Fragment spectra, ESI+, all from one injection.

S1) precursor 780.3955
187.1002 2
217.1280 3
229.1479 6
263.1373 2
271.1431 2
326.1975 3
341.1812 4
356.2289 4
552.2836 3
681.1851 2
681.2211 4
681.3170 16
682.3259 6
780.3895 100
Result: Tentative composition C37H55N7NaO10+. This ion alone may not settle the call. RT 4.4 min.
Assigned peaks: m/z 780.3895 C37H55N7NaO10+ (precursor); m/z 326.1975 C18H24N5O+; m/z 217.1280 C8H17N4O3+

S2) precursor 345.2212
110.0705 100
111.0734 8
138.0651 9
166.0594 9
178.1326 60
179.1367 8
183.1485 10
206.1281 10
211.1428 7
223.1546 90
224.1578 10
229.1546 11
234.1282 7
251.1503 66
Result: Probably not a sample metabolite as such: magnesium adduct ion, MgC13H34N2O5Na+. RT 4.4 min.

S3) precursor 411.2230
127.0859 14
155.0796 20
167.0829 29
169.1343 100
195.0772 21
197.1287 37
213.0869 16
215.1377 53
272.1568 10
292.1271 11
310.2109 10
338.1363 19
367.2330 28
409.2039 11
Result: Losses from the precursor: CO2 to 367.2330. RT 4.4 min.

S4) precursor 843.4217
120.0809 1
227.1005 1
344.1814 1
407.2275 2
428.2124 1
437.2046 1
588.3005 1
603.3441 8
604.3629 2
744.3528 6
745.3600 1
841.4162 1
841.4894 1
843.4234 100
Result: Likely formula C38H60N8O12 ([M+Na]+, ion C38H60N8NaO12+). This ion alone may not settle the call. RT 4.5 min.
Assigned peaks: m/z 120.0809 C8H10N+

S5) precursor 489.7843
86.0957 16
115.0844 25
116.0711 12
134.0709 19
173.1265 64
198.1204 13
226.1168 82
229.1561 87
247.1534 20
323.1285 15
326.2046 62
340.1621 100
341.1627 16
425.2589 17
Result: By mass alone: 116.0711 C5H10NO2+, 86.0957 C5H12N+. Possible markers: 86.0957 (leucine or isoleucine immonium). RT 4.5 min.

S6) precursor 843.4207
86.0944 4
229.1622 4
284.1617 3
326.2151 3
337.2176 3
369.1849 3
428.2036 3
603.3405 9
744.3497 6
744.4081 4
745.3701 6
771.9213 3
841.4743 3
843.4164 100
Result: Likely formula C38H60N8O12 ([M+Na]+, ion C38H60N8NaO12+). This ion alone may not settle the call. RT 4.5 min.
Assigned peaks: m/z 843.4164 C38H60N8NaO12+ (precursor); m/z 229.1622 C8H22N4NaO2+

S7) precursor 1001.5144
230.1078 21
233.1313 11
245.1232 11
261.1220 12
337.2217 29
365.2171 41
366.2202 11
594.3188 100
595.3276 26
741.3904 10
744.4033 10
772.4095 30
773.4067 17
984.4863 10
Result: [M+H]+ of C50H68N10O12; a weak lead is CCC(C)C(NC(=O)C1CCCN1C(=O)CNC(=O)C1CCCN1C(=O)C(Cc1ccccc1)NC(=O)C1CCCN1C(=O)C(N)Cc1ccc(O)cc1)C(=O)N1CCCC1C(=O)NC(CC(N)=O)C(=O)O or something close to it. Likely class: Carboxylic acids and derivatives. RT 4.5 min.
Candidates for C50H68N10O12 [M+H]+, with the chance of each: CCC(C)C(NC(=O)C1CCCN1C(=O)CNC(=O)C1CCCN1C(=O)C(Cc1ccccc1)NC(=O)C1CCCN1C(=O)C(N)Cc1ccc(O)cc1)C(=O)N1CCCC1C(=O)NC(CC(N)=O)C(=O)O, p=0.38; other, p=0.62
Assigned peaks: m/z 984.4863 C50H66N9O12+; m/z 261.1220 C14H17N2O3+; m/z 233.1313 C18H17+

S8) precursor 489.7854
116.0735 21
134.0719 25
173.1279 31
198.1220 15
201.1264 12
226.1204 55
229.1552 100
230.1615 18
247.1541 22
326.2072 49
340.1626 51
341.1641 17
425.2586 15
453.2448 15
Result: No annotation. RT 4.5 min.

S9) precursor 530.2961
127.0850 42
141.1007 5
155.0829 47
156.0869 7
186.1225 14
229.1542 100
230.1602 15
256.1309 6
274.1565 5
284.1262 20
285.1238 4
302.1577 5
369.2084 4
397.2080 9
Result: [M+H]+ of C27H39N5O6; a weak lead is CCC(C)C(NC(=O)C1CCCN1C(=O)C(Cc1ccccc1)NC(=O)C1CCCN1C(=O)CN)C(=O)O or something close to it. Likely class: Polypeptides. RT 4.6 min.
Candidates for C27H39N5O6 [M+H]+, with the chance of each: CCC(C)C(NC(=O)C1CCCN1C(=O)C(Cc1ccccc1)NC(=O)C1CCCN1C(=O)CN)C(=O)O, p=0.29; CC(C)CC(NC(=O)C1CCCN1C(=O)C(Cc1ccccc1)NC(=O)C1CCCN1C(=O)CN)C(=O)O, p=0.17; other, p=0.54
Assigned peaks: m/z 284.1262 C17H18NO3+; m/z 274.1565 C20H20N+; m/z 256.1309 C16H18NO2+; m/z 229.1542 C11H21N2O3+; m/z 186.1225 C8H16N3O2+; m/z 141.1007 C7H13N2O+; m/z 127.0850 C6H11N2O+

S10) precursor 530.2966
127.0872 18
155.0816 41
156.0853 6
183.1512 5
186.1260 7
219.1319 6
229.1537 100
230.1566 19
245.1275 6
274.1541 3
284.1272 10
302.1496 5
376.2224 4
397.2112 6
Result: [M+H]+ of C27H39N5O6; a weak lead is CCC(C)C(NC(=O)C1CCCN1C(=O)C(Cc1ccccc1)NC(=O)C1CCCN1C(=O)CN)C(=O)O or something close to it. Likely class: Polypeptides. RT 4.6 min.
Candidates for C27H39N5O6 [M+H]+, with the chance of each: CCC(C)C(NC(=O)C1CCCN1C(=O)C(Cc1ccccc1)NC(=O)C1CCCN1C(=O)CN)C(=O)O, p=0.29; CC(C)CC(NC(=O)C1CCCN1C(=O)C(Cc1ccccc1)NC(=O)C1CCCN1C(=O)CN)C(=O)O, p=0.17; other, p=0.54
Assigned peaks: m/z 397.2112 C23H29N2O4+; m/z 302.1496 C16H20N3O3+; m/z 284.1272 C17H18NO3+; m/z 245.1275 C14H17N2O2+; m/z 229.1537 C11H21N2O3+; m/z 219.1319 C9H19N2O4+; m/z 186.1260 C13H16N+; m/z 155.0816 C7H11N2O2+; m/z 127.0872 C6H11N2O+

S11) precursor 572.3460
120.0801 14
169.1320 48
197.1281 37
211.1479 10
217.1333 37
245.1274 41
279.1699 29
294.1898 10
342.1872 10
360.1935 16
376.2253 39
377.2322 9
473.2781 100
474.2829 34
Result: [M+H]+ of C30H45N5O6; a weak lead is CC(C)CC(NC(=O)C(Cc1ccccc1)NC(=O)C1CCCN1C(=O)C1CCCN1C(=O)C(N)C(C)C)C(=O)O or something close to it. Likely class: Polypeptides. RT 4.6 min.
Candidates for C30H45N5O6 [M+H]+, with the chance of each: CC(C)CC(NC(=O)C(Cc1ccccc1)NC(=O)C1CCCN1C(=O)C1CCCN1C(=O)C(N)C(C)C)C(=O)O, p=0.54; CCC(C)C(NC(=O)C(Cc1ccccc1)NC(=O)C1CCCN1C(=O)C1CCCN1C(=O)C(N)C(C)C)C(=O)O (in silico), p=0.05; other, p=0.41
Assigned peaks: m/z 376.2253 C25H30NO2+; m/z 342.1872 C17H28NO6+; m/z 279.1699 C15H23N2O3+; m/z 245.1274 C14H17N2O2+; m/z 217.1333 C13H17N2O+; m/z 211.1479 C16H19+; m/z 197.1281 C10H17N2O2+; m/z 169.1320 C9H17N2O+; m/z 120.0801 C8H10N+

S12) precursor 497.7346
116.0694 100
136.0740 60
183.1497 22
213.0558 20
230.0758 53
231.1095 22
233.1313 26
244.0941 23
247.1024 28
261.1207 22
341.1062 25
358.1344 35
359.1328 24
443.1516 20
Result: By mass alone: 116.0694 C5H10NO2+. RT 4.6 min.

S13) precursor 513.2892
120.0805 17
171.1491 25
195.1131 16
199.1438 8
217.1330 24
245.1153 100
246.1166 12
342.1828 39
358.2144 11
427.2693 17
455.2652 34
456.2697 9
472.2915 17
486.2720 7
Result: By mass alone: 120.0805 C8H10N+. Possible markers: 120.0805 (phenylalanine immonium). RT 4.6 min.

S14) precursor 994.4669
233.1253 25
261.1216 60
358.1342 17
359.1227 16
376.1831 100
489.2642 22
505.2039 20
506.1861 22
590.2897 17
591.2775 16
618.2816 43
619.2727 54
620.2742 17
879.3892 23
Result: No confident match or formula. RT 4.6 min.

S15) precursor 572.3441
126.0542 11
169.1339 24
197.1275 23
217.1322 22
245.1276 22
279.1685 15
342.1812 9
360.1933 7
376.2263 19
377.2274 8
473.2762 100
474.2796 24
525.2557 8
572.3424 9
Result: [M+H]+ of C30H45N5O6; a weak lead is CC(C)CC(NC(=O)C(Cc1ccccc1)NC(=O)C1CCCN1C(=O)C1CCCN1C(=O)C(N)C(C)C)C(=O)O or something close to it. Likely class: Polypeptides. RT 4.6 min.
Candidates for C30H45N5O6 [M+H]+, with the chance of each: CC(C)CC(NC(=O)C(Cc1ccccc1)NC(=O)C1CCCN1C(=O)C1CCCN1C(=O)C(N)C(C)C)C(=O)O, p=0.56; other, p=0.44
Assigned peaks: m/z 572.3424 C30H46N5O6+ (precursor); m/z 376.2263 C25H30NO2+; m/z 342.1812 C19H24N3O3+; m/z 279.1685 C15H23N2O3+; m/z 245.1276 C14H17N2O2+; m/z 217.1322 C13H17N2O+; m/z 197.1275 C10H17N2O2+; m/z 169.1339 C9H17N2O+; m/z 126.0542 C6H8NO2+

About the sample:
Organism or sample type: Staphylococcus aureus
Mass spectrometer: impact
Time: 4.00 h
Strain: D712
Method: positive polarity, MS2
Medium: RPMI + 10% LB
Data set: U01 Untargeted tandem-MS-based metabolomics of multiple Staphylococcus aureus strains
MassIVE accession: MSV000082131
